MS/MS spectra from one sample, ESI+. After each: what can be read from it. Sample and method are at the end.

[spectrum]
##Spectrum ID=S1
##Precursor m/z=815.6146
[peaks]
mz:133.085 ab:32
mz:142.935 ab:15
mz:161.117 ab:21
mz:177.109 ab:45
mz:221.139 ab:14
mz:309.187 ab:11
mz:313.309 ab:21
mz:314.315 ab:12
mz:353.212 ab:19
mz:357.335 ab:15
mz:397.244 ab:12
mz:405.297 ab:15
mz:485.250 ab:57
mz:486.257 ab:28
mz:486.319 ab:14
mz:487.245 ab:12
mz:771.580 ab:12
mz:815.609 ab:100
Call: Tentative composition C42H87O14+. Another ion of the same compound would help confirm this. It comes off at 470 s.

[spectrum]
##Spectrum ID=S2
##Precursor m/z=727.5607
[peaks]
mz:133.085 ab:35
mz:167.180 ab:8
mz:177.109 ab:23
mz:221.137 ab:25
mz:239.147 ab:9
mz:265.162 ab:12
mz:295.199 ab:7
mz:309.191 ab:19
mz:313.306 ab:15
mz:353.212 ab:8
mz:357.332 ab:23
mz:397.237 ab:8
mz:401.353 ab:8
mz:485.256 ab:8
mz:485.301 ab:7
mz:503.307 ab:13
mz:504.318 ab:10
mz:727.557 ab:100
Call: Tentative composition C38H79O12+. (p = 0.58). It comes off at 471 s.
Peak formulas, by exact mass: 133.085 C6H13O3+; 167.180 C12H23+; 177.109 C8H17O4+; 221.137 C10H21O5+; 239.147 C10H23O6+; 265.162 C12H25O6+; 309.191 C14H29O7+; 313.306 C20H41O2+; 357.332 C22H45O3+; 503.307 C22H47O12+; 727.557 C38H79O12+ (precursor)
Possible structures for C38H78O12 [M+H]+ (probability): CCCCCCCCCCCCCCCCOCCOCCOCCOCCOCCOCCOCCOCCOCCOCCOCCO: 31%; none of these: 69%

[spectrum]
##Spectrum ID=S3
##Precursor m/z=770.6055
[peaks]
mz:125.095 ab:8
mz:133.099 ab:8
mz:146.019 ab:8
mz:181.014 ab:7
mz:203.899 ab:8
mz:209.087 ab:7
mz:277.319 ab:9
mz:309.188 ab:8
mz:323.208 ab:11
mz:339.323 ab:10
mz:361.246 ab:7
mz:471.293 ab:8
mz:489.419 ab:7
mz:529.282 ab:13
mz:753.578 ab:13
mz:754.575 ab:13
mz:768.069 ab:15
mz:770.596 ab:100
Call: Tentative composition C40H84NO12+. This scan alone may not settle the call. It comes off at 478 s.

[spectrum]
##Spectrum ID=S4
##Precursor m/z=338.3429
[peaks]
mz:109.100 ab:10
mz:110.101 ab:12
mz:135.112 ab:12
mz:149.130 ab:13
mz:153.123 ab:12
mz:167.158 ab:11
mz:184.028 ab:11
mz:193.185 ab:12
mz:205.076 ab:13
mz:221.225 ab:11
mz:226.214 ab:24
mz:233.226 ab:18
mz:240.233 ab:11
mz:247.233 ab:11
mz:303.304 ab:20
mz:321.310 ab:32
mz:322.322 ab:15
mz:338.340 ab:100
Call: Tentative composition C22H44NO+. This scan alone may not settle the call. It comes off at 504 s.

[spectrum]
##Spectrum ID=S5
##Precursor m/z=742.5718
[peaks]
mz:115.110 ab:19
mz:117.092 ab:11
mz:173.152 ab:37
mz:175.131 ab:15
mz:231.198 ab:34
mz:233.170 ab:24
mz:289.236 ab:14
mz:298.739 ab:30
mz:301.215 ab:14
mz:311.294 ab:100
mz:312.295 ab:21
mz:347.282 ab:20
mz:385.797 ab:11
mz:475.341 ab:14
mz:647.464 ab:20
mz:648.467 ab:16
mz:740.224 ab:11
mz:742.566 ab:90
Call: Tentative composition C38H80NO12+. This scan alone may not settle the call. (p = 0.84). It comes off at 488 s.
Peak formulas, by exact mass: 115.110 C7H15O+; 117.092 C6H13O2+; 173.152 C10H21O2+; 175.131 C9H19O3+; 289.236 C16H33O4+; 301.215 C20H29O2+; 311.294 C20H39O2+; 647.464 C35H67O10+ (C3H13NO2 lost); 742.566 C38H80NO12+ (precursor)

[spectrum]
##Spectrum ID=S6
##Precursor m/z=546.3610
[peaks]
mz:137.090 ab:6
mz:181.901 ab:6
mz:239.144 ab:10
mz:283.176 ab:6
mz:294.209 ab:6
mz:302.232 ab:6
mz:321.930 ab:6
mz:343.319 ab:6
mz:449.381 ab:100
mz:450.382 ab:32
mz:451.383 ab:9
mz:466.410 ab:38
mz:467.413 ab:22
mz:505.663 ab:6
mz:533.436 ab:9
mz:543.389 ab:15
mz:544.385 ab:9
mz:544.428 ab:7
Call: [M+NH4]+ of C25H52O9S; a weak lead is CCCCCCCCCCCCCCCOCCOCCOCCOCCOCCOS(=O)(=O)O or something close to it. It comes off at 486 s.

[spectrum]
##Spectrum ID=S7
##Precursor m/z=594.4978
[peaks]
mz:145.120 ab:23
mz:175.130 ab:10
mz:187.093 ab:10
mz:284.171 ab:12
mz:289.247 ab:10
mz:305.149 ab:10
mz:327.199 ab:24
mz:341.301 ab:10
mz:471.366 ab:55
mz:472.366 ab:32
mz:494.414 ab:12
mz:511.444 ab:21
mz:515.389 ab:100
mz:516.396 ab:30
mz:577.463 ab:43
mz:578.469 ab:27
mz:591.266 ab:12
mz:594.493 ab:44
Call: Tentative composition C32H68NO8+. This scan alone may not settle the call. It comes off at 485 s.

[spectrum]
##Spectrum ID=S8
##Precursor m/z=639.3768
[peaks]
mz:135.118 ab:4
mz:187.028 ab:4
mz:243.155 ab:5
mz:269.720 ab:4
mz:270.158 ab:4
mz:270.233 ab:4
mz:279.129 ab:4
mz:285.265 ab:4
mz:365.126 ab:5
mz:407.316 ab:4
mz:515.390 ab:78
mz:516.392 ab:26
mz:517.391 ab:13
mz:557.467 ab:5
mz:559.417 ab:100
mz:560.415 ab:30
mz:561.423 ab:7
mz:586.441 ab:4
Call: Ion C29H60NaO11S+, likely [M+Na]+ of C29H60O11S; structure open. (p = 0.82). It comes off at 488 s.
Peak formulas, by exact mass: 365.126 C13H26NaO8S+; 407.316 C22H47O4S+; 515.390 C27H56NaO7+; 559.417 C29H60NaO8+ (SO3 lost)
Possible structures for C29H60O11S [M+Na]+ (probability): CCCCCCCCCCCCCCCOCCOCCOCCOCCOCCOCCOCCOS(=O)(=O)O (in silico): 20%; none of these: 80%

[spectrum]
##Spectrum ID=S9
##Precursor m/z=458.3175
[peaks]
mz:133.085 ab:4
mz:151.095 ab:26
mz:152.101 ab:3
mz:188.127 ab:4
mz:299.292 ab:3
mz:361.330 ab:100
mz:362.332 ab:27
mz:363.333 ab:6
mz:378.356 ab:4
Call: [M+NH4]+ of C21H44O7S; a weak lead is 2-[2-(2-pentadecoxyethoxy)ethoxy]ethyl hydrogen sulfate, CCCCCCCCCCCCCCCOCCOCCOCCOS(=O)(=O)O or something close to it. Likely class: Organic sulfuric acids and derivatives. (p = 0.63). It comes off at 469 s.
Peak formulas, by exact mass: 133.085 C6H13O3+; 151.095 C6H15O4+; 361.330 C21H45O4+ (H3NO3S lost)
Possible structures for C21H44O7S [M+NH4]+ (probability): 2-[2-(2-pentadecoxyethoxy)ethoxy]ethyl hydrogen sulfate, CCCCCCCCCCCCCCCOCCOCCOCCOS(=O)(=O)O: 63%; none of these: 37%

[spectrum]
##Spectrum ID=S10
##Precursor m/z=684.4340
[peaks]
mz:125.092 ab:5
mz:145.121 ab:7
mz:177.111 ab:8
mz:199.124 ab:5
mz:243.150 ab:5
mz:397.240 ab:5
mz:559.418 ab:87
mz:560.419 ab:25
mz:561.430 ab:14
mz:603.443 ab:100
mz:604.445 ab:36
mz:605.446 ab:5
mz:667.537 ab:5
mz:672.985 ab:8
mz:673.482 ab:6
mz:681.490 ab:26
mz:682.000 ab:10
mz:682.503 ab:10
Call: Tentative composition C36H62NO11+. Another ion of the same compound would help confirm this. It comes off at 490 s.

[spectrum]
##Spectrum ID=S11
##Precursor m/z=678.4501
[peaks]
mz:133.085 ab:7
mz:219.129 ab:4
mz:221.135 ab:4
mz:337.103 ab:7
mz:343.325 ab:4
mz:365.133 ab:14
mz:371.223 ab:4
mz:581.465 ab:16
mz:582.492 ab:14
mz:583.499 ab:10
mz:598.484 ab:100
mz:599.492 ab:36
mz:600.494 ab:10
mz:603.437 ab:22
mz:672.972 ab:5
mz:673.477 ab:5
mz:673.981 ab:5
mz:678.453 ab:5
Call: Tentative composition C31H68NO12S+. Another ion of the same compound would help confirm this. It comes off at 491 s.

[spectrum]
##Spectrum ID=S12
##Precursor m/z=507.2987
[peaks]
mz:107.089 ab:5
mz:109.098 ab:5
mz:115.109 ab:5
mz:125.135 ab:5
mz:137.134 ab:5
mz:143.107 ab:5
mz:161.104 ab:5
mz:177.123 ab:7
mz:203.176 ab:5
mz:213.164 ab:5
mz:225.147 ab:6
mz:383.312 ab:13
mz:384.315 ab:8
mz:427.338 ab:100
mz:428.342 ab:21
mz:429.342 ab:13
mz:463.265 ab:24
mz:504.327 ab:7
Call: Tentative composition C23H48NaO8S+. This scan alone may not settle the call. (p = 0.69). It comes off at 467 s.
Peak formulas, by exact mass: 143.107 C8H15O2+; 383.312 C21H44NaO4+; 427.338 C23H48NaO5+ (SO3 lost)
Possible structures for C23H48O8S [M+Na]+ (probability): CCCCCCCCCCCCCCCOCCOCCOCCOCCOS(=O)(=O)O: 42%; none of these: 58%

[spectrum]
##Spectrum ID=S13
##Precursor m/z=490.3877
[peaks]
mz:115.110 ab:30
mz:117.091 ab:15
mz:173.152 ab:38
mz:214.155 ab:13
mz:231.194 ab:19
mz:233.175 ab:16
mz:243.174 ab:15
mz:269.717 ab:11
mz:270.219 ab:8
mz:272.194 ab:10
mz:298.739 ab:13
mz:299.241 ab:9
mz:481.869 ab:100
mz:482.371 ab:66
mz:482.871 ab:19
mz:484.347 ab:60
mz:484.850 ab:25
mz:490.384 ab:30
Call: Tentative composition C30H52NO4+. This scan alone may not settle the call. Much of the strong signal is not assigned to this ion. It comes off at 483 s.

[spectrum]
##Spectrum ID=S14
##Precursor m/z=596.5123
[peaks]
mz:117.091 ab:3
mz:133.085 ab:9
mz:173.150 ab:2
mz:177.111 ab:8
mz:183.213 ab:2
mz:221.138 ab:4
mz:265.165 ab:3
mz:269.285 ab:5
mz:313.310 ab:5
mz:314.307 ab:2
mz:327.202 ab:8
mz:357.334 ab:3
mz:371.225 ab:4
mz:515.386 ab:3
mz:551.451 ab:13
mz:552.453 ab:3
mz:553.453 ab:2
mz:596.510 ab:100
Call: Tentative composition C32H70NO8+. (p = 0.58). It comes off at 478 s.
Peak formulas, by exact mass: 117.091 C6H13O2+; 265.165 C12H25O6+; 269.285 C18H37O+; 313.310 C20H41O2+; 551.451 C30H63O8+ (C2H7N lost); 596.510 C32H70NO8+ (precursor)
Possible structures for C32H66O8 [M+NH4]+ (probability): CCCCCCCCCCCCCCCCCCOCCOCCOCCOCCOCCOCCOCCO: 37%; none of these: 63%

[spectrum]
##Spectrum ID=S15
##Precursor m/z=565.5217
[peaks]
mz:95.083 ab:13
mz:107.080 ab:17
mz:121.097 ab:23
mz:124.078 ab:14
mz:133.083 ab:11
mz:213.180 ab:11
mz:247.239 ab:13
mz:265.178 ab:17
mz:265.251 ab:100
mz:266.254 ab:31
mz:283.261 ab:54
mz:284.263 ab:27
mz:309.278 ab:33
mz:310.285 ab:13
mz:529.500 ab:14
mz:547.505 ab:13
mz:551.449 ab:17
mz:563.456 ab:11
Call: Tentative composition C36H69O4+. (p = 0.70). It comes off at 467 s.
Peak formulas, by exact mass: 247.239 C18H31+; 265.178 C16H25O3+; 265.251 C18H33O+; 283.261 C18H35O2+; 309.278 C20H37O2+; 529.500 C36H65O2+ (2 H2O lost); 547.505 C36H67O3+ (H2O lost)

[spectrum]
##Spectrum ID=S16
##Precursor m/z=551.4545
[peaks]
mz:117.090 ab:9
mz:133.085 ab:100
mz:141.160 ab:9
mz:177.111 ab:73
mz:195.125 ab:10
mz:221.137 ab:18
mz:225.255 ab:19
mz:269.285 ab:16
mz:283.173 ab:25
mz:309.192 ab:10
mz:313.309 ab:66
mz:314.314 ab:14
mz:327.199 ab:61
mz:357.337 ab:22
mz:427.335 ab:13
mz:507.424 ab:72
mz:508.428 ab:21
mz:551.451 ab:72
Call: Tentative composition C30H63O8+. This scan alone may not settle the call. (p = 0.69). It comes off at 479 s.
Peak formulas, by exact mass: 117.090 C6H13O2+; 225.255 C16H33+; 269.285 C18H37O+; 283.173 C12H27O7+; 309.192 C14H29O7+; 313.309 C20H41O2+; 327.199 C14H31O8+; 357.337 C22H45O3+; 507.424 C28H59O7+ (C2H4O lost); 551.451 C30H63O8+ (precursor)
Possible structures for C30H62O8 [M+H]+ (probability): CCCCCCCCCCCCCCCCOCCOCCOCCOCCOCCOCCOCCO: 23%; CCCCCCCCC(CCCCCC)COCCOCCOCCOCCOCCOCCOCCO: 5%; CC(C)(C)OCCCCCCCCCCCCCCOCCOCCOCCOCCOCCOCCO: 3%; none of these: 69%

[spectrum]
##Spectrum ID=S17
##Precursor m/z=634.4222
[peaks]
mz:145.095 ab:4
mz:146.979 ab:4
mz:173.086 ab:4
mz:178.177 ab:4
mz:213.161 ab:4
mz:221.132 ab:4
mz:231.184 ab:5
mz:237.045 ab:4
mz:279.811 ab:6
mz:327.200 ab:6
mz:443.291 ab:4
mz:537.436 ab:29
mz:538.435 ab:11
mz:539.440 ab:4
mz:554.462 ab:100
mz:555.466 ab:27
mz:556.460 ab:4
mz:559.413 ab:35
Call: Ion C29H64NO11S+, likely [M+NH4]+ of C29H60O11S; structure open. It comes off at 489 s.

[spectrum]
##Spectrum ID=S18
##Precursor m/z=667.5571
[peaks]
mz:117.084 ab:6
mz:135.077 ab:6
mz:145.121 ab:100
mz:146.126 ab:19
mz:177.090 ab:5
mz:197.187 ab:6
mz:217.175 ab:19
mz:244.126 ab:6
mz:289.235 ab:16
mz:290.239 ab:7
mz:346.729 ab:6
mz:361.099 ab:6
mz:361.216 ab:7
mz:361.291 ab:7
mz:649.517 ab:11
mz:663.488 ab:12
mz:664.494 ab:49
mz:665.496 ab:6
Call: Tentative composition C36H76NO9+. What was isolated is the M+1 isotope of that ion. (p = 0.51). It comes off at 475 s.

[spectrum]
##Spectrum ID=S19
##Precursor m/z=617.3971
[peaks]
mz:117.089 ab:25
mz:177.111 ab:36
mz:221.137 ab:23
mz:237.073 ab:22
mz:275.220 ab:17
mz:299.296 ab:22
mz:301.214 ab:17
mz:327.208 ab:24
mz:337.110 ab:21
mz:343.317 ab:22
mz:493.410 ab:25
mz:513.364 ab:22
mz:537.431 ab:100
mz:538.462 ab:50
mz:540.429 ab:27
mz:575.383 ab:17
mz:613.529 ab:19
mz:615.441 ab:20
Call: Tentative composition C29H61O11S+. Another ion of the same compound would help confirm this. It comes off at 490 s.

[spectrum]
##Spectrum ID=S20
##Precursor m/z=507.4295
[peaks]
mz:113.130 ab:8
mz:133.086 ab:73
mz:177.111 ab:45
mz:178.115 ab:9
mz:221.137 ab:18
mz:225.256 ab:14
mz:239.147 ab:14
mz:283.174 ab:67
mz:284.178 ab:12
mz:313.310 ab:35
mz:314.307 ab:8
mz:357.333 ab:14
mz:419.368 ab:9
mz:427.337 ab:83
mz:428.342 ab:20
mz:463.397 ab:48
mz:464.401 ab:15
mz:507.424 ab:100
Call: Tentative composition C28H59O7+. Another ion of the same compound would help confirm this. (p = 0.53). It comes off at 480 s.
Peak formulas, by exact mass: 225.256 C16H33+; 239.147 C10H23O6+; 283.174 C12H27O7+; 313.310 C20H41O2+; 357.333 C22H45O3+; 419.368 C24H51O5+ (C4H8O2 lost); 427.337 C25H47O5+ (C3H12O2 lost); 463.397 C26H55O6+ (C2H4O lost); 507.424 C28H59O7+ (precursor)

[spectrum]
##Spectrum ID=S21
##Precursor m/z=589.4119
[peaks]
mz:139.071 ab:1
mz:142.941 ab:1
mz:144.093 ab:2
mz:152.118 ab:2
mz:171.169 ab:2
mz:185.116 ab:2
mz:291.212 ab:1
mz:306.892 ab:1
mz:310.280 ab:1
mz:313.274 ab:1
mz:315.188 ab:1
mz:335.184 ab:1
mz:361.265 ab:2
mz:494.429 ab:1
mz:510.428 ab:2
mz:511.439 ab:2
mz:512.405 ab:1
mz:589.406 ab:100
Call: Tentative composition C30H62KO8+. Another ion of the same compound would help confirm this. It comes off at 478 s.

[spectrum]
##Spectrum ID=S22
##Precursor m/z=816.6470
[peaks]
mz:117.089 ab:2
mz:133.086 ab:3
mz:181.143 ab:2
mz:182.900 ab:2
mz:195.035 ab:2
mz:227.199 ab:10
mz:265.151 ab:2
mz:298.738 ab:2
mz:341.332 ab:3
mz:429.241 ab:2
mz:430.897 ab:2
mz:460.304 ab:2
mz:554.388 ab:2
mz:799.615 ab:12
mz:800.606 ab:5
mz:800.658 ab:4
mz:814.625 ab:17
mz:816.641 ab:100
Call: Tentative composition C46H90NO10+. This scan alone may not settle the call. It comes off at 507 s.

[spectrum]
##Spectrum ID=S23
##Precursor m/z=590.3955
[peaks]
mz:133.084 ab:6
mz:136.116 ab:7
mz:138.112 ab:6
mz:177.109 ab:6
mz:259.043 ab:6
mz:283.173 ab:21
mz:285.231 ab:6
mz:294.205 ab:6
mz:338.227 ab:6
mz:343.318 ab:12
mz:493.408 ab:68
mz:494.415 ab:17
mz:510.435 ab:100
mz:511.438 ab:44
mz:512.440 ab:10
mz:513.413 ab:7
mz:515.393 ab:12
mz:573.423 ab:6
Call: Tentative composition C27H60NO10S+. This scan alone may not settle the call. It comes off at 486 s.

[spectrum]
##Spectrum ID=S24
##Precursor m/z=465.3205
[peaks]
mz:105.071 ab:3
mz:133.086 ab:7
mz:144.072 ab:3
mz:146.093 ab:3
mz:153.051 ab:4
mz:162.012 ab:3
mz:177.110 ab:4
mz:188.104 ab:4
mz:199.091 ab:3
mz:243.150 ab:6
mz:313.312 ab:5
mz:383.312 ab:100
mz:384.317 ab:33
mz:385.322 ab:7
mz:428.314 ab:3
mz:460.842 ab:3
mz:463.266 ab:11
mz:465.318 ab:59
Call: Tentative composition C25H46NaO6+. It comes off at 467 s.

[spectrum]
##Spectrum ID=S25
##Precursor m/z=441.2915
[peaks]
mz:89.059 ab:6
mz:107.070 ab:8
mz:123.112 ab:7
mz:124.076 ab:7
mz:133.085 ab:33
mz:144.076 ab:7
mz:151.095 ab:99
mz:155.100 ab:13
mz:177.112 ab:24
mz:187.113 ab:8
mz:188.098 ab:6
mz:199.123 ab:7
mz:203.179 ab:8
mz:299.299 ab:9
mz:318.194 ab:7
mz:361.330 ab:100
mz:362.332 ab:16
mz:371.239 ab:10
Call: [M+H]+ of C21H44O7S; a weak lead is 2-[2-(2-pentadecoxyethoxy)ethoxy]ethyl hydrogen sulfate, CCCCCCCCCCCCCCCOCCOCCOCCOS(=O)(=O)O or something close to it. Likely class: Organic sulfuric acids and derivatives. This scan alone may not settle the call. (p = 0.57). It comes off at 468 s.
Peak formulas, by exact mass: 89.059 C4H9O2+; 107.070 C4H11O3+; 133.085 C6H13O3+; 151.095 C6H15O4+; 177.112 C8H17O4+; 203.179 C15H23+; 361.330 C21H45O4+ (SO3 lost)
Possible structures for C21H44O7S [M+H]+ (probability): 2-[2-(2-pentadecoxyethoxy)ethoxy]ethyl hydrogen sulfate, CCCCCCCCCCCCCCCOCCOCCOCCOS(=O)(=O)O: 57%; none of these: 43%

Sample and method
Source: Homo sapiens
Mass spectrometer: maXis
Material: skin swab
Data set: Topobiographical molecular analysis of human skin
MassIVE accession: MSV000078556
